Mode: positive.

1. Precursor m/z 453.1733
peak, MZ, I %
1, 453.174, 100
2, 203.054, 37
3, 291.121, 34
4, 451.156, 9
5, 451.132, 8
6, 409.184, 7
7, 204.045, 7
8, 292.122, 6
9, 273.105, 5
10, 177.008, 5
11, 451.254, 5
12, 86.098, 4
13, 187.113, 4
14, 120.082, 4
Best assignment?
Precursor loses CO2 to 409.184, C6H10O5 to 291.121. No confident formula. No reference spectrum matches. It comes off at 3.6 min.

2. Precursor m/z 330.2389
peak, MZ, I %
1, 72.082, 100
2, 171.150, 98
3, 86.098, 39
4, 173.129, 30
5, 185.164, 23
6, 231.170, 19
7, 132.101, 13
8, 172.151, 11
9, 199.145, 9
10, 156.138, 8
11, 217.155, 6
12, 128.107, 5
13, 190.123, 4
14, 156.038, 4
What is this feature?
Composition C16H32N3O4+; not identified further. A better scan would help confirm this. It comes off at 2.9 min.

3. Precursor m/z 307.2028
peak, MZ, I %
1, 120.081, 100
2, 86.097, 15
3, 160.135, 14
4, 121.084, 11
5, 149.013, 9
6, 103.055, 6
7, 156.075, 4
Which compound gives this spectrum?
Small ions: 120.081 C8H10N+, 103.055 C8H7+, 86.097 C5H12N+. Candidate ion formulas, none certain: C17H27N2O3+ 0.30. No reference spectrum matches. It comes off at 4.0 min.

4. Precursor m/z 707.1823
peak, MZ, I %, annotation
1, 323.056, 100, C18H11O6+
2, 324.059, 20, 
3, 295.061, 14, C17H11O5+
Best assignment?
Tentative composition C32H35O18+. (p = 0.80). It comes off at 3.0 min.

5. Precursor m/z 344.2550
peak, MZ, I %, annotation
1, 86.097, 100, C5H12N+
2, 185.165, 80, C10H21N2O+
3, 72.082, 33, 
4, 231.170, 16, C11H23N2O3+
5, 213.162, 10, 
6, 186.168, 10, 
7, 132.103, 7, C6H14NO2+
8, 87.101, 5, 
Best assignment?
Tentatively Val-Leu-Ile, CCC(C)C(NC(=O)C(CC(C)C)NC(=O)C(N)C(C)C)C(=O)O or a related isomer (C17H33N3O4, [M+H]+). Class: Polypeptides. (p = 0.52). It comes off at 3.3 min.
Candidates for C17H33N3O4 [M+H]+, with the chance of each: Val-Ile-Ile, CCC(C)C(NC(=O)C(NC(=O)C(N)C(C)C)C(C)CC)C(=O)O, p=0.06; Val-Ile-Leu, CCC(C)C(NC(=O)C(N)C(C)C)C(=O)NC(CC(C)C)C(=O)O, p=0.04; Val-Leu-Ile, CCC(C)C(NC(=O)C(CC(C)C)NC(=O)C(N)C(C)C)C(=O)O, p=0.03; not listed, p=0.87

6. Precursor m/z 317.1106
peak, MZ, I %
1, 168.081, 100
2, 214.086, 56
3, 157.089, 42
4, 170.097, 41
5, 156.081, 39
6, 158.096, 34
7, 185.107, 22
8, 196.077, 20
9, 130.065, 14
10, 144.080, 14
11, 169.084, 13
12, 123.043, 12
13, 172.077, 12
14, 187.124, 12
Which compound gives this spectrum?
Probably not a sample metabolite as such: calcium adduct ion, CaC7H23N3O8+. (p = 0.54). It comes off at 3.9 min.

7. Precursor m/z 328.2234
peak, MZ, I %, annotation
1, 116.071, 100, C5H10NO2+
2, 185.166, 73, C10H21N2O+
3, 86.097, 48, C5H12N+
4, 72.082, 25, C4H10N+
5, 147.045, 20, C9H7O2+
6, 154.088, 12, 
7, 164.985, 11, 
8, 213.159, 11, C11H21N2O2+
9, 70.066, 10, C4H8N+
10, 229.155, 9, C11H21N2O3+ loss of C5H9NO
11, 172.097, 7, C8H14NO3+
12, 186.171, 7, 
13, 129.101, 6, 
14, 149.014, 6, 
Identity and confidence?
Tentatively Ile-Val-Pro, CCC(C)C(N)C(=O)NC(C(=O)N1CCCC1C(=O)O)C(C)C or a related isomer (C16H29N3O4, [M+H]+). Class: Carboxylic acids and derivatives. (p = 0.51). It comes off at 2.4 min.

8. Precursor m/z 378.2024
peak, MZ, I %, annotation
1, 169.134, 100, C9H17N2O+
2, 70.065, 25, C4H8N+
3, 136.078, 18, 
4, 182.082, 17, C9H12NO3+
5, 197.127, 14, 
6, 281.150, 9, C14H21N2O4+ loss of C5H7NO
7, 170.139, 6, 
8, 149.013, 6, 
9, 131.003, 5, 
Best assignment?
Tentatively Pro-Val-Tyr, CC(C)C(NC(=O)C1CCCN1)C(=O)NC(Cc1ccc(O)cc1)C(=O)O or a related isomer (C19H27N3O5, [M+H]+). (p = 0.67). It comes off at 1.6 min.
Candidates for C19H27N3O5 [M+H]+, with the chance of each: Pro-Val-Tyr, CC(C)C(NC(=O)C1CCCN1)C(=O)NC(Cc1ccc(O)cc1)C(=O)O, p=0.67; not listed, p=0.33

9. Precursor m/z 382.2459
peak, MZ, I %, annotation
1, 110.072, 100, C5H8N3+
2, 223.156, 75, C11H19N4O+
3, 178.134, 42, C10H16N3+
4, 251.151, 11, C12H19N4O2+
5, 120.081, 11, C8H10N+
6, 111.075, 8, 
7, 179.138, 8, 
8, 224.158, 7, 
9, 206.128, 6, 
10, 86.097, 6, C5H12N+
11, 138.067, 5, C6H8N3O+
12, 189.086, 4, 
Annotation?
Tentatively CCC(C)C(NC(=O)C(NC(=O)C(N)Cc1cnc[nH]1)C(C)CC)C(=O)O or a related isomer (C18H31N5O4, [M+H]+). Class: Polypeptides. (p = 0.52). It comes off at 1.4 min.
Candidates for C18H31N5O4 [M+H]+, with the chance of each: CC(C)CC(NC(=O)C(CC(C)C)NC(=O)C(N)Cc1cnc[nH]1)C(=O)O, p=0.16; CCC(C)C(NC(=O)C(CC(C)C)NC(=O)C(N)Cc1cnc[nH]1)C(=O)O, p=0.08; CCC(C)C(NC(=O)C(NC(=O)C(N)Cc1cnc[nH]1)C(C)CC)C(=O)O, p=0.08; CCC(C)C(NC(=O)C(N)Cc1cnc[nH]1)C(=O)NC(CC(C)C)C(=O)O, p=0.06; not listed, p=0.62

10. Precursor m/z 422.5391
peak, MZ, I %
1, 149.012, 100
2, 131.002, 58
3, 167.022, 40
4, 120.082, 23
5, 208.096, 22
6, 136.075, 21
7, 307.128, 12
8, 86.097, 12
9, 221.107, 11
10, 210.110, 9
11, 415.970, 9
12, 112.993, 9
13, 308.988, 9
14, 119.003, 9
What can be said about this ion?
Small ions: 120.082 C8H10N+, 86.097 C5H12N+. No confident formula. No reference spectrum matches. It comes off at 3.7 min.

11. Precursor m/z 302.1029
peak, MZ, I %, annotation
1, 256.097, 100, C15H14NO3+ loss of CH2O2
2, 103.053, 33, C8H7+
3, 164.035, 29, C8H6NO3+
4, 153.041, 23, 
5, 107.050, 18, C7H7O+
6, 257.099, 15, 
7, 152.032, 15, 
8, 238.087, 13, C15H12NO2+ loss of CH2O2 + H2O
9, 160.039, 12, C9H6NO2+
10, 124.039, 11, C6H6NO2+
11, 140.142, 11, 
12, 131.050, 10, C9H7O+
13, 131.003, 9, 
14, 154.050, 8, C7H8NO3+
Best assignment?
Tentative composition C16H16NO5+. A better scan would help confirm this. (p = 0.74). It comes off at 4.0 min.

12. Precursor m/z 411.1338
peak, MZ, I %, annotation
1, 222.076, 100, C11H12NO4+
2, 204.044, 64, 
3, 224.092, 51, C11H14NO4+
4, 124.087, 45, C6H10N3+
5, 411.135, 42, C17H23N4O6S+ precursor
6, 105.058, 26, C7H7N+•
7, 106.064, 23, C7H8N+
8, 288.055, 21, C11H14NO6S+
9, 196.097, 21, C10H14NO3+
10, 208.097, 20, C11H14NO3+
11, 240.087, 20, C11H14NO5+
12, 122.060, 14, C7H8NO+
13, 186.033, 14, C6H8N3O2S+
14, 223.079, 13, 
Identity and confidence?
Likely formula C17H22N4O6S ([M+H]+, ion C17H23N4O6S+). (p = 0.81). It comes off at 2.5 min.
Candidates for C17H22N4O6S [M+H]+, with the chance of each: Cc1cc(C)nc(NS(=O)(=O)c2ccc(NCC(=O)C(O)C(O)CO)cc2)n1 (in silico), p=0.11; not listed, p=0.89

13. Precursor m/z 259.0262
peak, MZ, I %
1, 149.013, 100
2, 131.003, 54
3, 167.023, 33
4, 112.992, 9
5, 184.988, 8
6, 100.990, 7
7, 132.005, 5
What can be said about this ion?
Reads as metal adduct ion. (p = 0.82). It comes off at 4.1 min.

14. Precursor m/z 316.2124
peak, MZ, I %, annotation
1, 102.092, 100, C5H12NO+
2, 123.117, 29, C9H15+
3, 316.212, 15, C16H30NO5+ precursor
4, 159.114, 13, 
5, 115.040, 13, C5H7O3+
6, 81.071, 11, C6H9+
7, 128.108, 11, C7H14NO+
8, 103.095, 5, 
9, 72.082, 4, C4H10N+
What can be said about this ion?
Likely formula C16H29NO5 ([M+H]+, ion C16H30NO5+). A better scan would help confirm this. (p = 0.83). It comes off at 2.3 min.
Candidates for C16H29NO5 [M+H]+, with the chance of each: COC(=O)CCC(=O)OCCN1C(C)(C)CC(O)CC1(C)C, p=0.17; COC(=O)CCC(=O)OC1CC(C)(C)N(CCO)C(C)(C)C1 (in silico), p=0.04; not listed, p=0.79

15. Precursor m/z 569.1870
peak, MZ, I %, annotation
1, 275.092, 100, C15H15O5+
2, 107.050, 99, C7H7O+
3, 169.050, 43, C8H9O4+
4, 276.095, 19, 
5, 149.060, 11, C9H9O2+
6, 108.053, 8, 
7, 97.029, 6, C5H5O2+
8, 115.039, 6, C5H7O3+
9, 317.102, 5, C17H17O6+
10, 145.051, 5, C6H9O4+
11, 127.039, 5, C6H7O3+
What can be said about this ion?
Likely formula C26H32O14 ([M+H]+, ion C26H33O14+). Class: Flavonoids. (p = 1.00). It comes off at 3.5 min.
Candidates for C26H32O14 [M+H]+, with the chance of each: O=C(CCc1ccc(O)cc1)c1c(O)cc(O)cc1OC1OC(COC2OCC(O)C(O)C2O)C(O)C(O)C1O, p=0.30; Phloretin xylosyl-galactoside, O=C(CCc1ccc(O)cc1)c1c(O)cc(O)cc1OC1OC(CO)C(O)C(O)C1OC1OC(CO)C(O)C1O, p=0.04; not listed, p=0.66

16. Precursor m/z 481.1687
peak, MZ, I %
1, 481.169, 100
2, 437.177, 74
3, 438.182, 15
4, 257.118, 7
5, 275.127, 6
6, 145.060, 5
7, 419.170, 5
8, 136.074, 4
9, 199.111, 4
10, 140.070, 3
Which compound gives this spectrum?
Likely formula C21H30O11 ([M+Na]+, ion C21H30NaO11+). It comes off at 1.8 min.

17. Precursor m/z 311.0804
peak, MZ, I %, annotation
1, 156.077, 100, C6H10N3O2+ (*Nc1cc(OC)nc(OC)n1)
2, 156.011, 43, C6H6NO2S+ (*S(=O)(=O)c1ccc(N)cc1)
3, 108.045, 31, C6H6NO+
4, 311.082, 22, C12H15N4O4S+ precursor
5, 92.051, 17, 
6, 245.104, 15, C12H13N4O2+ loss of H2O2S
7, 131.001, 14, 
8, 149.013, 11, 
9, 218.022, 10, 
10, 155.070, 10, 
11, 167.022, 9, 
12, 157.080, 7, 
13, 154.062, 7, C6H8N3O2+ (*Nc1cc(OC)nc(OC)n1)
14, 173.058, 7, 
What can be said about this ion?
Likely Sulfadimethoxine, COc1cc(NS(=O)(=O)c2ccc(N)cc2)nc(OC)n1 (C12H14N4O4S, [M+H]+). Class: Benzene and substituted derivatives. (p = 0.78). It comes off at 3.8 min.
Candidates for C12H14N4O4S [M+H]+, with the chance of each: Sulfadimethoxine, COc1cc(NS(=O)(=O)c2ccc(N)cc2)nc(OC)n1, p=0.78; sulphamoprine, COc1cc(OC)nc(NS(=O)(=O)c2ccc(N)cc2)n1, p=0.09; Sulfadoxine, COc1ncnc(NS(=O)(=O)c2ccc(N)cc2)c1OC, p=0.05; not listed, p=0.08

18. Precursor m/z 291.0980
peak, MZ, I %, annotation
1, 159.092, 100, C10H11N2+
2, 130.065, 58, C9H8N+
3, 185.071, 52, C11H9N2O+
4, 170.060, 34, C11H8NO+
5, 188.071, 32, C11H10NO2+
6, 132.081, 28, C9H10N+
7, 146.061, 22, C9H8NO+
8, 227.081, 21, C13H11N2O2+ loss of CH2O2 + H2O
9, 245.092, 12, C13H13N2O3+ loss of CH2O2
10, 142.065, 12, C10H8N+
11, 184.076, 11, C12H10NO+
12, 160.095, 10, 
13, 200.072, 10, C12H10NO2+ loss of C2H5NO3
14, 157.077, 8, C10H9N2+
Identity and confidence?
Tentatively Malonyltryptophan, O=C(O)CC(=O)NC(Cc1c[nH]c2ccccc12)C(=O)O (C14H14N2O5, [M+H]+). Class: Carboxylic acids and derivatives. (p = 0.67). It comes off at 3.1 min.
Candidates for C14H14N2O5 [M+H]+, with the chance of each: Malonyltryptophan, O=C(O)CC(=O)NC(Cc1c[nH]c2ccccc12)C(=O)O, p=0.67; not listed, p=0.33

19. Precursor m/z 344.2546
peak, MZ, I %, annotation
1, 86.097, 100, C5H12N+
2, 185.165, 78, C10H21N2O+
3, 72.082, 21, C4H10N+
4, 229.154, 12, C11H21N2O3+
5, 245.186, 11, C12H25N2O3+ loss of C5H9NO
6, 186.167, 9, 
7, 213.159, 7, 
8, 132.103, 4, 
9, 69.072, 4, 
10, 87.099, 4, 
What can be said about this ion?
Tentatively Val-Leu-Ile, CCC(C)C(NC(=O)C(CC(C)C)NC(=O)C(N)C(C)C)C(=O)O or a related isomer (C17H33N3O4, [M+H]+). Class: Polypeptides. (p = 0.51). It comes off at 3.1 min.
Candidates for C17H33N3O4 [M+H]+, with the chance of each: Val-Ile-Ile, CCC(C)C(NC(=O)C(NC(=O)C(N)C(C)C)C(C)CC)C(=O)O, p=0.06; Val-Ile-Leu, CCC(C)C(NC(=O)C(N)C(C)C)C(=O)NC(CC(C)C)C(=O)O, p=0.04; Val-Leu-Ile, CCC(C)C(NC(=O)C(CC(C)C)NC(=O)C(N)C(C)C)C(=O)O, p=0.03; not listed, p=0.87

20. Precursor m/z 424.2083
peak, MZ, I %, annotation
1, 86.097, 100, C5H12N+
2, 182.082, 71, C9H12NO3+
3, 136.076, 70, C8H10NO+
4, 293.113, 67, C14H17N2O5+
5, 215.140, 57, C10H19N2O3+
6, 247.108, 55, C13H15N2O3+
7, 165.055, 33, C9H9O3+
8, 102.056, 26, C4H8NO2+
9, 243.134, 21, C11H19N2O4+
10, 147.044, 17, C9H7O2+
11, 149.013, 17, 
12, 131.001, 14, 
13, 84.045, 12, C4H6NO+
14, 294.118, 11, 
Best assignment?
Tentatively Ile-Glu-Tyr, CCC(C)C(N)C(=O)NC(CCC(=O)O)C(=O)NC(Cc1ccc(O)cc1)C(=O)O or a related isomer (C20H29N3O7, [M+H]+). Class: Polypeptides. (p = 0.52). It comes off at 2.5 min.
Candidates for C20H29N3O7 [M+H]+, with the chance of each: Ile-Glu-Tyr, CCC(C)C(N)C(=O)NC(CCC(=O)O)C(=O)NC(Cc1ccc(O)cc1)C(=O)O, p=0.19; Leu-Glu-Tyr, CC(C)CC(N)C(=O)NC(CCC(=O)O)C(=O)NC(Cc1ccc(O)cc1)C(=O)O, p=0.06; not listed, p=0.75

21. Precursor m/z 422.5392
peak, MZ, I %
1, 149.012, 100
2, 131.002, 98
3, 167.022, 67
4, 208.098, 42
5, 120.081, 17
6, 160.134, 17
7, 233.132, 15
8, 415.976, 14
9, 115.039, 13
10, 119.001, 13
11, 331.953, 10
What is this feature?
Small ions: 120.081 C8H10N+, 115.039 C5H7O3+. No confident formula. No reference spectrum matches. It comes off at 3.8 min.

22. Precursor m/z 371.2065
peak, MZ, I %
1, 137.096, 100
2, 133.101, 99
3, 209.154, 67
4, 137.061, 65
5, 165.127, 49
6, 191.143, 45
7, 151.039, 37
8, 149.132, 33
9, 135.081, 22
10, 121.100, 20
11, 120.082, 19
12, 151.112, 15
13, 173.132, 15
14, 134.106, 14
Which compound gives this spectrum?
Precursor loses C6H10O5 to 209.154, C6H12O6 to 191.143. Small ions: 151.112 C10H15O+, 149.132 C11H17+, 137.061 C8H9O2+, 135.081 C9H11O+, 133.101 C10H13+. No confident formula. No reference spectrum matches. It comes off at 3.4 min.

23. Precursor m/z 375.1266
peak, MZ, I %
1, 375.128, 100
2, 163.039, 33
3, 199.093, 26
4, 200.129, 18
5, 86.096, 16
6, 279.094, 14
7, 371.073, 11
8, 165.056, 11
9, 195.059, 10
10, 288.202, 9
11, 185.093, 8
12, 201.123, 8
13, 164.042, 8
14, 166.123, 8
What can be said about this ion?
Small ions: 166.123 C10H16NO+. No confident formula. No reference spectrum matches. It comes off at 2.6 min.

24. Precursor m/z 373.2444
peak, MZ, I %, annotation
1, 196.144, 100, C10H18N3O+
2, 86.097, 83, C5H12N+
3, 197.129, 74, C10H17N2O2+
4, 214.156, 33, C10H20N3O2+
5, 84.045, 26, C4H6NO+
6, 129.067, 25, C5H9N2O2+
7, 242.150, 20, C11H20N3O3+
8, 152.108, 19, 
9, 169.134, 18, C9H17N2O+
10, 83.060, 17, C4H7N2+
11, 193.160, 17, C13H21O+
12, 132.102, 17, C6H14NO2+
13, 141.066, 16, C6H9N2O2+
14, 101.071, 15, C4H9N2O+
Best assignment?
Tentatively Gln-Leu-Ile, CCC(C)C(NC(=O)C(CC(C)C)NC(=O)C(N)CCC(N)=O)C(=O)O or a related isomer (C17H32N4O5, [M+H]+). (p = 0.52). It comes off at 3.0 min.
Candidates for C17H32N4O5 [M+H]+, with the chance of each: Gln-Ile-Leu, CCC(C)C(NC(=O)C(N)CCC(N)=O)C(=O)NC(CC(C)C)C(=O)O, p=0.13; Gln-Leu-Leu, CC(C)CC(NC(=O)C(CC(C)C)NC(=O)C(N)CCC(N)=O)C(=O)O, p=0.12; Gln-Leu-Ile, CCC(C)C(NC(=O)C(CC(C)C)NC(=O)C(N)CCC(N)=O)C(=O)O, p=0.08; Gln-Ile-Ile, CCC(C)C(NC(=O)C(NC(=O)C(N)CCC(N)=O)C(C)CC)C(=O)O, p=0.06; not listed, p=0.61

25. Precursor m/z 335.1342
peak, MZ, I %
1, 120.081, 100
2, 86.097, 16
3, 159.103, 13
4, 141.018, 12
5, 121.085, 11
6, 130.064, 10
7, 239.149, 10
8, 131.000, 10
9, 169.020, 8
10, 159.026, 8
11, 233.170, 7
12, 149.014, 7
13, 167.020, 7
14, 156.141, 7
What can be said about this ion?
Precursor loses C6H8O6 to 159.103. Small ions: 120.081 C8H10N+. No confident formula. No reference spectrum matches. It comes off at 2.6 min.

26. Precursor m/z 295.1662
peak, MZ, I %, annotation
1, 136.075, 100, C8H10NO+
2, 119.049, 16, C8H7O+
3, 91.055, 10, C7H7+
4, 120.080, 10, C8H10N+
5, 137.080, 8, 
6, 230.117, 8, 
7, 248.127, 8, 
8, 147.116, 7, 
9, 119.074, 7, 
10, 170.097, 6, C12H12N+
11, 86.095, 5, 
12, 118.064, 5, 
13, 84.084, 4, 
14, 110.069, 4, 
Annotation?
[M+H]+ of C15H22N2O4; probably H-Tyr-Ile-OH, CCC(C)C(NC(=O)C(N)Cc1ccc(O)cc1)C(=O)O or a near isomer. Class: Carboxylic acids and derivatives. A better scan would help confirm this. (p = 0.77). It comes off at 1.5 min.
Candidates for C15H22N2O4 [M+H]+, with the chance of each: H-Tyr-Ile-OH, CCC(C)C(NC(=O)C(N)Cc1ccc(O)cc1)C(=O)O, p=0.29; H-Tyr-Leu-OH, CC(C)CC(NC(=O)C(N)Cc1ccc(O)cc1)C(=O)O, p=0.15; H-Leu-Tyr-OH, CC(C)CC(N)C(=O)NC(Cc1ccc(O)cc1)C(=O)O, p=0.03; not listed, p=0.53

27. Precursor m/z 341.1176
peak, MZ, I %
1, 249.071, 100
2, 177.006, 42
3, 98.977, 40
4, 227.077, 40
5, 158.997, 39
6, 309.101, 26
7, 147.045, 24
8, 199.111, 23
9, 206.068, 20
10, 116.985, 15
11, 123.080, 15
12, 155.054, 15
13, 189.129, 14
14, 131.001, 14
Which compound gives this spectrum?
Probably not a sample metabolite as such: calcium adduct ion, CaC17H21N2O3+. (p = 0.57). It comes off at 1.9 min.

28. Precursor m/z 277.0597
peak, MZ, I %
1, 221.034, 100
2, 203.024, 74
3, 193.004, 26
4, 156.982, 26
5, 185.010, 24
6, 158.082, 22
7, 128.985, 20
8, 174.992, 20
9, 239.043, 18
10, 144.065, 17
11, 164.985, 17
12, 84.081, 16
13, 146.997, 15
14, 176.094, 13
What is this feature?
Reads as metal adduct ion. (p = 0.82). It comes off at 1.6 min.

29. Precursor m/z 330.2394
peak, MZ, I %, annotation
1, 86.097, 100, C5H12N+
2, 185.165, 62, C10H21N2O+
3, 72.082, 33, 
4, 217.153, 22, 
5, 156.138, 15, C9H18NO+
6, 171.149, 10, C9H19N2O+
7, 156.036, 7, 
8, 186.171, 6, 
9, 213.161, 5, 
10, 199.143, 4, 
11, 142.124, 4, 
Identity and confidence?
Likely formula C16H31N3O4 ([M+H]+, ion C16H32N3O4+). A better scan would help confirm this. (p = 0.92). It comes off at 2.9 min.
Candidates for C16H31N3O4 [M+H]+, with the chance of each: Leu-Val-Val, CC(C)CC(N)C(=O)NC(C(=O)NC(C(=O)O)C(C)C)C(C)C, p=0.10; not listed, p=0.90

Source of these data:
Species: Malus domestica
Mass spectrometer: maXis
This injection: strain: Ribston Pippin; material: apple cider
Keywords: apple cider
